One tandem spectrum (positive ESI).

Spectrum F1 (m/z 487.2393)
+++ (50-100%): 132.1012, 197.1275, 243.1341 [C11H19N2O4+]
++ (10-50%): 102.0551 [C4H8NO2+], 130.0850, 152.0572, 153.1240, 157.0666, 157.0972 [C7H13N2O2+], 201.1239 [C9H17N2O3+], 225.1276 [C16H17O+], 273.0875, 339.1984, 483.2479
-> Tentative composition C21H35N4O9+. This scan alone may not settle the call. Retention time: 1.5 min.

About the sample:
Organism or sample type: Bacteroides dorei
Acquired on: maXis
This injection: extract: methanol; time: 72 h anaerobic incubation; material: bacterial culture; strain: Bacteroides dorei CL02T00C15; method: polar C18 reverse phase, positive ESI, maXis Q-ToF; medium: fecal culture medium with bile salts
Dataset: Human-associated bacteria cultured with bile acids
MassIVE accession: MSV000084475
